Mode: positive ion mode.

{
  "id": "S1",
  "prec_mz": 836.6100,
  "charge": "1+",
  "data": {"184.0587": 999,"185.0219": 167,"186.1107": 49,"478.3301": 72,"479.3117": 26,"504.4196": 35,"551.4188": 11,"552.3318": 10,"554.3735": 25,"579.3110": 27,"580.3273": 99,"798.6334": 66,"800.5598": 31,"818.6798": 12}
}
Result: Best ion formula, uncertain: C44H86NO13+. A better scan would help confirm this. (p = 0.71). tR 1212 s.

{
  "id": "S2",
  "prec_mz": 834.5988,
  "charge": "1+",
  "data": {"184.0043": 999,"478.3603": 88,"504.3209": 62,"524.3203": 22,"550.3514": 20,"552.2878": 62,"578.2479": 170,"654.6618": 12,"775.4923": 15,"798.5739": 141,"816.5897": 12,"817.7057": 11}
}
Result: Best ion formula, uncertain: C48H85NO8P+. A better scan would help confirm this. tR 1216 s.

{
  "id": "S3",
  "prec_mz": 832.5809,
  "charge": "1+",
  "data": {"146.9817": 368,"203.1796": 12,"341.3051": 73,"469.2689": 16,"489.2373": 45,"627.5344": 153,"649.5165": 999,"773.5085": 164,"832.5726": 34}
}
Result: Fragment formulas: 773.5085 C43H75NaO8P+, 627.5344 C41H71O4+, 146.9817 C2H5NaO4P+. A weak lead: PC 38:4, C46H84NO8P, [M+Na]+. (p = 0.50). tR 1235 s.

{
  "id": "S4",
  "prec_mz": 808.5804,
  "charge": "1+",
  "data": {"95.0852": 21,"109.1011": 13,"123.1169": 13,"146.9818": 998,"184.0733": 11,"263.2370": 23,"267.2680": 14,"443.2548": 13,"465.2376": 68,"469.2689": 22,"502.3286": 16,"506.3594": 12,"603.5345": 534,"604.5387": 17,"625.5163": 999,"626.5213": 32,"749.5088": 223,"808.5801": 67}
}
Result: Assigned ions: 749.5088 C41H75NaO8P+, 603.5345 C39H71O4+, 146.9818 C2H5NaO4P+. The ion is C44H84NNaO8P+. (p = 0.95). tR 1248 s.

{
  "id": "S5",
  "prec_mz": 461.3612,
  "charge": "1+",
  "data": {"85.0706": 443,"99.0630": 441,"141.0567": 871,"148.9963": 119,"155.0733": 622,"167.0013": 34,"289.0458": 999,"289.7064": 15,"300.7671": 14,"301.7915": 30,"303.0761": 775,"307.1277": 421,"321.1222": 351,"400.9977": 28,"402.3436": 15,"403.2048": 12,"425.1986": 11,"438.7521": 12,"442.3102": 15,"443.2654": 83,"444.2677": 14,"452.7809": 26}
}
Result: The ion is C29H49O4+. A better scan would help confirm this. Much of the strong signal is not assigned to this ion. tR 1255 s.

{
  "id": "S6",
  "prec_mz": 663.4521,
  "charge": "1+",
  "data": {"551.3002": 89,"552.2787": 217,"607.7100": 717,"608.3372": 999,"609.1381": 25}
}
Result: The ion is C42H64O4P+. A better scan would help confirm this. Much of the strong signal is not assigned to this ion. tR 1261 s.

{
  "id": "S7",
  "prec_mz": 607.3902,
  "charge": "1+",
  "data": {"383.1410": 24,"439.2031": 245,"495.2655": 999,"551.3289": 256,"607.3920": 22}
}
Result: Main product ions: 551.3289 C34H48O4P+, 495.2655 C30H40O4P+, 439.2031 C26H32O4P+. Likely formula C38H55O4P ([M+H]+, ion C38H56O4P+). (p = 0.88). tR 1264 s.
Candidates for C38H55O4P [M+H]+, with the chance of each: CC(C)(C)c1ccc(OP(=O)(Oc2ccc(C(C)(C)C)cc2C(C)(C)C)Oc2ccc(C(C)(C)C)cc2C(C)(C)C)cc1 (in silico): 0.16 | (2-tert-butylphenyl) bis(2,4-ditert-butylphenyl) phosphate, CC(C)(C)c1ccc(OP(=O)(Oc2ccccc2C(C)(C)C)Oc2ccc(C(C)(C)C)cc2C(C)(C)C)c(C(C)(C)C)c1: 0.04 | none of these: 0.80

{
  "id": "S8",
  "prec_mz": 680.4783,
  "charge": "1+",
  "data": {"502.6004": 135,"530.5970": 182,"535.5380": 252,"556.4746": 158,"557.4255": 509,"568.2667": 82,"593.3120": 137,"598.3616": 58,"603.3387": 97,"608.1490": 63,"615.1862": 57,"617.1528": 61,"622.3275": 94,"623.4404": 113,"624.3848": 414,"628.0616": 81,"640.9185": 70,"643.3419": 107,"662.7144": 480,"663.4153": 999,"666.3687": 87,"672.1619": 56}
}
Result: Best ion formula, uncertain: C42H67NO4P+. This ion alone may not settle the call. tR 1266 s.

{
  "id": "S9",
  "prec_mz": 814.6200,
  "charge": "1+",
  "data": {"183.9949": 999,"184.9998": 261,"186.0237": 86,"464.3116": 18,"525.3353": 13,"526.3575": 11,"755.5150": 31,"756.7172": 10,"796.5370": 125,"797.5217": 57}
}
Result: A weak lead: PC 38:3, C46H86NO8P, [M+H]+. The selected precursor is its M+2 isotope peak. (p = 0.51). tR 1277 s.

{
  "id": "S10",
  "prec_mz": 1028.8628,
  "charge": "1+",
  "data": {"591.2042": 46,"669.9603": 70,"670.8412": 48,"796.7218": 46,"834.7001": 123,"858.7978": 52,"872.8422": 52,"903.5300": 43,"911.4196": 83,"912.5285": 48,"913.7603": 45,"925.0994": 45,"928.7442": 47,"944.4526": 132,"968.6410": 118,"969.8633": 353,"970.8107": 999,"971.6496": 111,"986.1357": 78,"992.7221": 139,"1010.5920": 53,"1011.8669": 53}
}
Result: Best ion formula, uncertain: C67H114NO6+. A better scan would help confirm this. tR 1279 s.

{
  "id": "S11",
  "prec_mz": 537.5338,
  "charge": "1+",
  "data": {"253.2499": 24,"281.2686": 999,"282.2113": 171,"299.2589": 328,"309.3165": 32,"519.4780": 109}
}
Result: The ion is C34H69N2O2+. A better scan would help confirm this. tR 1286 s.

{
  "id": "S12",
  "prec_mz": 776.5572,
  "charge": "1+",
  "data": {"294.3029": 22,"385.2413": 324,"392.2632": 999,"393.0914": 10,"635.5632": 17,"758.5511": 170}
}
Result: Best ion formula, uncertain: C45H79NO7P+. A better scan would help confirm this. tR 1287 s.

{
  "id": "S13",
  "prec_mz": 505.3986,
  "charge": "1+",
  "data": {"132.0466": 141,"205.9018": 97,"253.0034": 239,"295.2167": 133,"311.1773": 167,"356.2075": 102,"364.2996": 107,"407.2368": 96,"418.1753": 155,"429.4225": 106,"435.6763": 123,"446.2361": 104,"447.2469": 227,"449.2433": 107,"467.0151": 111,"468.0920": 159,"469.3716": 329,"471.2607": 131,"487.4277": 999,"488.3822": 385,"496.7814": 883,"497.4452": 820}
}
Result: Best ion formula, uncertain: C30H53N2O4+. A better scan would help confirm this. Much of the strong signal is not assigned to this ion. tR 1296 s.

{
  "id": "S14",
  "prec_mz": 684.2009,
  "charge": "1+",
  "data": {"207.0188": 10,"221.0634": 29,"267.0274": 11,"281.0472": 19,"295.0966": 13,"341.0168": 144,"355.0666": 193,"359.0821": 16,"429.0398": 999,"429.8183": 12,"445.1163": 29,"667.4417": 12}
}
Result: Likely siloxane background ion. A better scan would help confirm this. (p = 0.93). tR 1304 s.

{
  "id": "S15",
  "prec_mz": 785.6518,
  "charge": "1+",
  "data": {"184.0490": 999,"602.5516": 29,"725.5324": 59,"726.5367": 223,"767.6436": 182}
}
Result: Probably SM 40:2;O2, C45H89N2O6P, as [M+H]+. A better scan would help confirm this. (p = 0.88). tR 1315 s.

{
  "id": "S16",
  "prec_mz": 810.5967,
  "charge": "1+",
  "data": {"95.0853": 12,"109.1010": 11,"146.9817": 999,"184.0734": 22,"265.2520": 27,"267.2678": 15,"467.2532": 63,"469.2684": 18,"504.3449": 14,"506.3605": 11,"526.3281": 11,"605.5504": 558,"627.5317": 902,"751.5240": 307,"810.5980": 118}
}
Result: The ion is C44H86NNaO8P+. A better scan would help confirm this. (p = 0.92). tR 1316 s.

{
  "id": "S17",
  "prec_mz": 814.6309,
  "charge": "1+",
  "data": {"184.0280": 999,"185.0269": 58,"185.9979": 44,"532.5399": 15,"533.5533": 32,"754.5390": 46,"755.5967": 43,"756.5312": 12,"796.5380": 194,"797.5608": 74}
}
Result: The ion is C46H89NO8P+. A better scan would help confirm this. (p = 0.96). tR 1323 s.

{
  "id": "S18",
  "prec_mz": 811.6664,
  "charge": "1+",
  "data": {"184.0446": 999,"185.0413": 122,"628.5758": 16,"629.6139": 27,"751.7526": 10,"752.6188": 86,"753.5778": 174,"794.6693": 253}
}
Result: Best ion formula, uncertain: C47H92N2O6P+. A better scan would help confirm this. tR 1325 s.

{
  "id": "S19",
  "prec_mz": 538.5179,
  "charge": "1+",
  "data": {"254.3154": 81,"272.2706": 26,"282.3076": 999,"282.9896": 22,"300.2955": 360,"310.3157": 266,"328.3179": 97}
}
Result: Best ion formula, uncertain: C34H68NO3+. A better scan would help confirm this. Much of the strong signal is not assigned to this ion. tR 1334 s.

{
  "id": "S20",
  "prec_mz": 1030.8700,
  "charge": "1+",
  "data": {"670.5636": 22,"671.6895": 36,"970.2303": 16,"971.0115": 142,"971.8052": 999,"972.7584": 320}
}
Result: Best ion formula, uncertain: C67H114NO6+. tR 1340 s.

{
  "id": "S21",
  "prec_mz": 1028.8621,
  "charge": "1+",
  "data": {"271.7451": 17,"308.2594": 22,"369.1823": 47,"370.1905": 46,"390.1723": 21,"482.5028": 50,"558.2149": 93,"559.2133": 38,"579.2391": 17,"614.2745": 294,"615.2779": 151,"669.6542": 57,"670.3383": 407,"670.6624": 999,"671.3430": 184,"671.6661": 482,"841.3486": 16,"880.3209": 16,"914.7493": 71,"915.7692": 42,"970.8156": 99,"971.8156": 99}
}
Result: Best ion formula, uncertain: C67H114NO6+. A better scan would help confirm this. tR 1341 s.

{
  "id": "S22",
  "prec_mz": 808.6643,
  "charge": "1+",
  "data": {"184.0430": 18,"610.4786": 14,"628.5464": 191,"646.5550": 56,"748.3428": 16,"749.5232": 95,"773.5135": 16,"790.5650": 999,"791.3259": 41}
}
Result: The ion is C48H90NO8+. A better scan would help confirm this. Much of the strong signal is not assigned to this ion. tR 1350 s.

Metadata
MS platform: LTQ Velos ETD
Method: lipidomics LC-MS/MS positive mode
Run type: pooled QC
Project: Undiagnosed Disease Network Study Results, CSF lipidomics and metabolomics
